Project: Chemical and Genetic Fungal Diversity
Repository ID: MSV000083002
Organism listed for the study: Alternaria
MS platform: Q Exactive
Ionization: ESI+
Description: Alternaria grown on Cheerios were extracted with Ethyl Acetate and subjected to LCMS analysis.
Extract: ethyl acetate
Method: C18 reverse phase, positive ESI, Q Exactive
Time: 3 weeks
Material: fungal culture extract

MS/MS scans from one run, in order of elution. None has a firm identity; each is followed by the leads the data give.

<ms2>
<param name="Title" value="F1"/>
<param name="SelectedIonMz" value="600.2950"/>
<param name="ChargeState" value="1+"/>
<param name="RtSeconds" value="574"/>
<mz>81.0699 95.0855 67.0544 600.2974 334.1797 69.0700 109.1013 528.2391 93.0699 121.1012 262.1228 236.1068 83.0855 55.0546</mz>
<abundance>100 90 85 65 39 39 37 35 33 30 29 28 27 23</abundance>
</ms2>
Fragments with one fitting formula: 95.0855 C7H11+, 81.0699 C6H9+, 67.0544 C5H7+. Ranked ion formulas (unconfirmed): C36H42NO7+, score 0.38.

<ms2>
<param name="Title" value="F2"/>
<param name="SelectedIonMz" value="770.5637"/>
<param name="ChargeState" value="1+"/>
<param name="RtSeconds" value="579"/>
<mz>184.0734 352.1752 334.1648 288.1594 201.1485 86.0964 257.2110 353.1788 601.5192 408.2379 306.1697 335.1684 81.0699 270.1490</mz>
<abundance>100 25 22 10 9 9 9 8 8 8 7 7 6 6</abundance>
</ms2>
Fragments with one fitting formula: 86.0964 C5H12N+, 81.0699 C6H9+.

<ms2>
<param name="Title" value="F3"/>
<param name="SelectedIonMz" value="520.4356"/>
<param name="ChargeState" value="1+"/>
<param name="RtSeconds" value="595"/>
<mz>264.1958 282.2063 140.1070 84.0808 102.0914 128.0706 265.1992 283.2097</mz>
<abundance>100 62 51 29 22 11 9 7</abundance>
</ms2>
Ranked ion formulas (unconfirmed): C32H58NO4+, score 0.86. Under C32H58NO4+: fragments: 282.2063 C16H28NO3+, 264.1958 C16H26NO2+.

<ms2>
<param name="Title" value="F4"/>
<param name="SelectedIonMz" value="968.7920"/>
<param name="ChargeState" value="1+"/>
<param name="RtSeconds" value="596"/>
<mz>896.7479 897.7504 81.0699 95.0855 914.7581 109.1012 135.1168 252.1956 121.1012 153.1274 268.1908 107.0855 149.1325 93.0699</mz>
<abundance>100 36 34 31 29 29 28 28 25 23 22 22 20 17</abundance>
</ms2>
Fragments with one fitting formula: 109.1012 C8H13+, 95.0855 C7H11+, 81.0699 C6H9+.

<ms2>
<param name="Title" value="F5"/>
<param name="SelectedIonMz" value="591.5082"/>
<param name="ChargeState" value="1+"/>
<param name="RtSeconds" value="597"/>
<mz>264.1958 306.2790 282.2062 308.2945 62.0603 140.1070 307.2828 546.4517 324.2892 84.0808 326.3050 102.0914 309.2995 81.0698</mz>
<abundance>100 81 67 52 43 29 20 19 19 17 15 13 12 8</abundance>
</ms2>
Precursor loses C2H7N to 546.4517. Tentative composition C36H67N2O4+. A better scan would help confirm this. Estimated probability 0.56.

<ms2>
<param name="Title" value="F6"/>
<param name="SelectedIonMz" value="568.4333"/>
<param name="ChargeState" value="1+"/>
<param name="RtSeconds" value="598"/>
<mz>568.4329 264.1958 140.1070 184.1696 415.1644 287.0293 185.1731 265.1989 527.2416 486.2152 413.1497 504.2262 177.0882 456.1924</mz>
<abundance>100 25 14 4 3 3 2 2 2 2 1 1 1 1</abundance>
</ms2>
Ion C34H59NNaO4+, likely [M+Na]+ of C34H59NO4; structure open. Another ion of the same compound would help confirm this. Estimated probability 0.74.

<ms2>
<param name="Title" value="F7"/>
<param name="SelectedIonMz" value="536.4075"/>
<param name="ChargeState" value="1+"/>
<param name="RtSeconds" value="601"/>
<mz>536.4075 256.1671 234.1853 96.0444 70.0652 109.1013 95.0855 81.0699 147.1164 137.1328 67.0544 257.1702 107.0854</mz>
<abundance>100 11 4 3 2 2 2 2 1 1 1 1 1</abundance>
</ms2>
Fragment formulas: 256.1671 C15H23NNaO+, 234.1853 C15H24NO+, 109.1013 C8H13+, 96.0444 C5H6NO+, 95.0855 C7H11+, 70.0652 C4H8N+. Ion C33H55NNaO3+, likely [M+Na]+ of C33H55NO3; structure open. Estimated probability 0.78.

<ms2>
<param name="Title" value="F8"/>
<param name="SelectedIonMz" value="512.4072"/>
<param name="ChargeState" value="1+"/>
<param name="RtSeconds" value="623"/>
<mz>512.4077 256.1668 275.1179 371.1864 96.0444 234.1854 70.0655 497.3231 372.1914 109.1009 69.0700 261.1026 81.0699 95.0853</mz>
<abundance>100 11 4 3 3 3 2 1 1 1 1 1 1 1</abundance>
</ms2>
Ion C31H55NNaO3+, likely [M+Na]+ of C31H55NO3; structure open. Another ion of the same compound would help confirm this. Estimated probability 0.78.

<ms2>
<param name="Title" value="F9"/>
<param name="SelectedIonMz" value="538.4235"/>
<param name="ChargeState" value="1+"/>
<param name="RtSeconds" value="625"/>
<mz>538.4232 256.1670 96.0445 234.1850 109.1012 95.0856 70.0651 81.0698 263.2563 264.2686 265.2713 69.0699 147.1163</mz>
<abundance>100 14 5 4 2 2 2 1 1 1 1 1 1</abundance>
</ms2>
Tentative composition C33H57NNaO3+. Another ion of the same compound would help confirm this. Estimated probability 0.83.

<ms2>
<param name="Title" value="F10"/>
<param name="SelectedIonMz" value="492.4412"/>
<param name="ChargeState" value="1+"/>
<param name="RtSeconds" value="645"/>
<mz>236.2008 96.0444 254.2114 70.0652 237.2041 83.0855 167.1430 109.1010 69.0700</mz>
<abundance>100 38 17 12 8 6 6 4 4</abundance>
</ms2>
Assigned ions: 254.2114 C15H28NO2+, 236.2008 C15H26NO+, 96.0444 C5H6NO+. Ion C31H58NO3+, likely [M+H]+ of C31H57NO3; structure open. Estimated probability 0.86.

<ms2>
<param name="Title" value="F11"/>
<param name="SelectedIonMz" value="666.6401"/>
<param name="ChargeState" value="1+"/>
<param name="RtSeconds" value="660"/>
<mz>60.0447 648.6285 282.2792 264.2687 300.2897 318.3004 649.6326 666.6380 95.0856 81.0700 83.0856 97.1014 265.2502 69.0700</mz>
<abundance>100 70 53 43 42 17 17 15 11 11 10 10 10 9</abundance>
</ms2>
Precursor loses H2O to 648.6285. Assigned ions: 648.6285 C42H82NO3+, 318.3004 C18H40NO3+, 300.2897 C18H38NO2+, 282.2792 C18H36NO+, 264.2687 C18H34N+, 60.0447 C2H6NO+. A weak lead: Cer 42:1;O3, C42H83NO4, [M+H]+. Estimated probability 0.53.
